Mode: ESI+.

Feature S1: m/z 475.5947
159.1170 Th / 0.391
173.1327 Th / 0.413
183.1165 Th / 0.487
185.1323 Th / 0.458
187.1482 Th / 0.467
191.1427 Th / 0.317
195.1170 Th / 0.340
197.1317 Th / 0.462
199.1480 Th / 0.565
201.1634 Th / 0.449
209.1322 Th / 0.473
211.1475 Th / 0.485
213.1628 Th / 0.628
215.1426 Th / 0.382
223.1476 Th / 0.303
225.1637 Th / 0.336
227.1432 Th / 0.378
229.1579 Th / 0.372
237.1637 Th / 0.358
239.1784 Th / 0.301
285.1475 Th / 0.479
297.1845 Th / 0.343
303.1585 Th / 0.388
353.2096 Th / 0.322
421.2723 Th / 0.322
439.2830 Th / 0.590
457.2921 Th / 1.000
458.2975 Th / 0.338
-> By mass alone: 173.1327 C13H17+, 159.1170 C12H15+. Formula: undetermined. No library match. Retention 13.2 min.

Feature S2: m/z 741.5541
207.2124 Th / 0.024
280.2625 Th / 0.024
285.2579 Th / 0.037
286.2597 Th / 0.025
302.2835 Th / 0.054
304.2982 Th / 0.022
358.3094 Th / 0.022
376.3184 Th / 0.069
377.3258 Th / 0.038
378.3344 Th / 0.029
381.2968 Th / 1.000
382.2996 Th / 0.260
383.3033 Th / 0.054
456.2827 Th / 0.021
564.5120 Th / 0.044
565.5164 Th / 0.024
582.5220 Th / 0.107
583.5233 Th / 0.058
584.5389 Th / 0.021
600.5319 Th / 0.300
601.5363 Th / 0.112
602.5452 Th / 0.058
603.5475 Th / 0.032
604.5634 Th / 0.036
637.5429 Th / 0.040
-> Best ion formula, uncertain: C41H78N2O7P+. Retention 17.4 min.

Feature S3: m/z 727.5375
207.2105 Th / 0.138 [C15H27+]
259.2435 Th / 0.066 [C19H31+]
285.2577 Th / 0.235 [C21H33+]
286.2610 Th / 0.076
292.2672 Th / 0.056
302.2843 Th / 0.245 [C21H36N+]
303.2840 Th / 0.064
304.2997 Th / 0.085 [C21H38N+]
362.3049 Th / 0.098 [C23H40NO2+]
364.3212 Th / 0.214 [C23H42NO2+]
365.3194 Th / 0.066
442.2682 Th / 0.040
550.4946 Th / 0.046
552.5113 Th / 0.053 [C38H66NO+ (C2H10NO6P lost)]
559.5067 Th / 0.129
560.5079 Th / 0.055
568.5056 Th / 0.249
569.5118 Th / 0.134
570.5212 Th / 0.446
571.5276 Th / 0.145
572.5381 Th / 0.040
586.5180 Th / 0.482 [C38H68NO3+ (C2H8NO4P lost)]
587.5198 Th / 0.185
588.5323 Th / 1.000 [C38H70NO3+ (C2H6NO4P lost)]
589.5358 Th / 0.379
590.5453 Th / 0.066
711.5373 Th / 0.048
-> Likely formula C40H75N2O7P ([M+H]+, ion C40H76N2O7P+). Retention 15.6 min.

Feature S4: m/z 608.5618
268.2637 Th / 0.047 [C17H34NO+]
275.2749 Th / 0.058 [C20H35+]
286.2737 Th / 0.174 [C17H36NO2+]
287.2746 Th / 0.217 [C21H35+]
288.2769 Th / 0.056
304.2991 Th / 1.000 [C21H38N+]
305.3022 Th / 0.234
322.3094 Th / 0.160 [C21H40NO+]
323.3128 Th / 0.048
352.3214 Th / 0.047 [C22H42NO2+]
364.3190 Th / 0.095 [C23H42NO2+]
382.3300 Th / 0.159 [C23H44NO3+]
572.5395 Th / 0.188 [C38H70NO2+ (2 H2O lost)]
573.5441 Th / 0.068
590.5490 Th / 0.091 [C38H72NO3+ (H2O lost)]
-> Likely the lipid Cer 38:2;O3 (C38H73NO4, [M+H]+). Retention 19.9 min.

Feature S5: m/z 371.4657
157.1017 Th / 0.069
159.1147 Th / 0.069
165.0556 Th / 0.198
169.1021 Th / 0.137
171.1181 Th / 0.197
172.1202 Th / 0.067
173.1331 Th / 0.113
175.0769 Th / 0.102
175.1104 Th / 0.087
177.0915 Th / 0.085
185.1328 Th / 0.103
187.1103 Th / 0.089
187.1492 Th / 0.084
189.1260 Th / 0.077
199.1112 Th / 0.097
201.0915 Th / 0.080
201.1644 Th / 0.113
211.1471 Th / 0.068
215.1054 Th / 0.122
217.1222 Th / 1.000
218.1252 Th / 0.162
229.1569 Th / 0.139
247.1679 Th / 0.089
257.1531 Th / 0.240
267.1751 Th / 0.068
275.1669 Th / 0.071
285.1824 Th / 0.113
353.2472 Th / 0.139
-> By mass alone: 169.1021 C13H13+, 157.1017 C12H13+. Formula: undetermined. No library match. Retention 15.5 min.

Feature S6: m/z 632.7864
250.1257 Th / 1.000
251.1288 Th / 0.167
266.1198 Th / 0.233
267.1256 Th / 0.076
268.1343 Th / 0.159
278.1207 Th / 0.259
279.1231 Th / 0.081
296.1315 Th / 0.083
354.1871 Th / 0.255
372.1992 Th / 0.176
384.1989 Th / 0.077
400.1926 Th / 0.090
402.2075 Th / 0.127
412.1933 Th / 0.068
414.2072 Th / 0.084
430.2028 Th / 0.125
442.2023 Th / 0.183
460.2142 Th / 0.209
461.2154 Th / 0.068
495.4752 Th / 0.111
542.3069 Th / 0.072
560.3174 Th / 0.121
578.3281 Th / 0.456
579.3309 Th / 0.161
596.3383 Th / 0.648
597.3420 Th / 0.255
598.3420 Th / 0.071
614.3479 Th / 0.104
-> Formula: undetermined. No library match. Retention 14.2 min.

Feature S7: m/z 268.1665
183.1501 Th / 0.372 [C10H19N2O+ (C3H3NO2 lost)]
184.1496 Th / 0.051
209.1287 Th / 0.215 [C11H17N2O2+ (C2H5NO lost)]
210.1344 Th / 0.041
210.1619 Th / 0.069
211.1450 Th / 1.000 [C11H19N2O2+ (C2H3NO lost)]
212.1476 Th / 0.060
226.1552 Th / 0.083 [C11H20N3O2+ (C2H2O lost)]
253.1650 Th / 0.105
268.1649 Th / 0.037 [C13H22N3O3+ precursor]
-> Likely formula C13H21N3O3 ([M+H]+, ion C13H22N3O3+). This scan alone may not settle the call. Retention 2.1 min.
Structure candidates for C13H21N3O3 [M+H]+, most likely first: CC(=O)NCCCCC1NC(=O)C2CCCN2C1=O (in silico), p=15% | not listed, p=85%

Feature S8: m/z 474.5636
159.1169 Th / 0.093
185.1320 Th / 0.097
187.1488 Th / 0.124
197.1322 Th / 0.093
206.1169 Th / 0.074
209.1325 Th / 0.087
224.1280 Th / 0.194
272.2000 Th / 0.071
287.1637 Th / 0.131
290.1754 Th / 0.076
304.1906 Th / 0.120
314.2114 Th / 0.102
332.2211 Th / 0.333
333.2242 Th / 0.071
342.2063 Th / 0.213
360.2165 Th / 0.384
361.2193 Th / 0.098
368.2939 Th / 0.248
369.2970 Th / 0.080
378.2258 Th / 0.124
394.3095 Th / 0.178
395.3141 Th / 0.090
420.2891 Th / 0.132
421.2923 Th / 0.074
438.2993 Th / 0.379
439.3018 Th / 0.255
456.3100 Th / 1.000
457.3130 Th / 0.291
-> By mass alone: 159.1169 C12H15+. Formula: undetermined. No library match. Retention 10.8 min.

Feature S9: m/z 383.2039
158.0930 Th / 0.076 [C6H12N3O2+]
175.1187 Th / 0.081 [C6H15N4O2+]
181.0960 Th / 0.053
182.1010 Th / 0.037
183.1139 Th / 0.303 [C9H15N2O2+]
209.0923 Th / 0.170 [C10H13N2O3+ (C6H14N4O2 lost)]
211.1083 Th / 0.069 [C10H15N2O3+ (C6H12N4O2 lost)]
223.1197 Th / 0.037 [C10H15N4O2+ (C6H12N2O3 lost)]
226.1206 Th / 0.059
227.1013 Th / 0.060
240.1456 Th / 0.156 [C10H18N5O2+ (C6H9NO3 lost)]
241.1506 Th / 0.037
251.1139 Th / 0.051 [C11H15N4O3+ (C5H12N2O2 lost)]
255.1432 Th / 0.037 [C11H19N4O3+ (C5H8N2O2 lost)]
257.1602 Th / 0.082 [C11H21N4O3+ (C5H6N2O2 lost)]
268.1395 Th / 0.403 [C11H18N5O3+ (C5H9NO2 lost)]
269.1244 Th / 0.043 [C11H17N4O4+ (C5H10N2O lost)]
269.1413 Th / 0.083
286.1501 Th / 0.215 [C11H20N5O4+ (C5H7NO lost)]
287.1565 Th / 0.059
297.1946 Th / 0.051
309.1586 Th / 0.048
324.1552 Th / 0.044 [C15H22N3O5+ (CH5N3 lost)]
338.1833 Th / 0.038 [C15H24N5O4+ (CH3NO lost)]
343.1967 Th / 0.072 [C15H27N4O5+ (CN2 lost)]
368.1924 Th / 0.149
383.2031 Th / 1.000 [C16H27N6O5+ precursor]
-> Best ion formula, uncertain: C16H27N6O5+. Retention 0.9 min.

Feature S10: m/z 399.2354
158.0942 Th / 0.052
159.0965 Th / 0.025
175.1198 Th / 0.074 [C6H15N4O2+]
197.1285 Th / 0.342 [C10H17N2O2+]
198.1316 Th / 0.095
223.1551 Th / 0.035
225.1242 Th / 0.041 [C11H17N2O3+ (C6H14N4O2 lost)]
270.1926 Th / 0.192 [C12H24N5O2+ (C5H7NO3 lost)]
271.1755 Th / 0.075 [C12H23N4O3+ (C5H8N2O2 lost)]
285.1338 Th / 0.055 [C15H17N4O2+ (C2H14N2O3 lost)]
286.1376 Th / 0.033
309.1925 Th / 0.026 [C15H25N4O3+ (C2H6N2O2 lost)]
311.2057 Th / 0.031
340.1848 Th / 0.030
357.2140 Th / 0.053 [C16H29N4O5+ (CH2N2 lost)]
381.2249 Th / 0.044 [C17H29N6O4+ (H2O lost)]
382.2077 Th / 0.043 [C17H28N5O5+ (NH3 lost)]
399.2346 Th / 1.000 [C17H31N6O5+ precursor]
-> Best ion formula, uncertain: C17H31N6O5+. Retention 1.9 min.
Structure candidates for C17H30N6O5 [M+H]+, most likely first: CC(C)CC(NC(=O)C1CCC(=O)N1)C(=O)NC(CCCN=C(N)N)C(=O)O, p=22% | not listed, p=78%

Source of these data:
Sample origin: Sorangium cellulosum
Instrument: maXis 4G
Study design: Method development for SPL-MS2, a data acquisition approach for LC-MS2 of myxobacterial extracts, compared with standard auto-MS2. Two Sorangium cellulosum strains were grown in several media, and extracts pooled from three biological replicates were measured in technical triplicate, together with medium blanks.
Sample: strain: So ceGT47; method: SPL-MS2; extract: culture extract; medium: H medium
Dataset: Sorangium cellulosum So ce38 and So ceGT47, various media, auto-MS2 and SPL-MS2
Tags: myxobacteria, Sorangium cellulosum, SPL-MS2
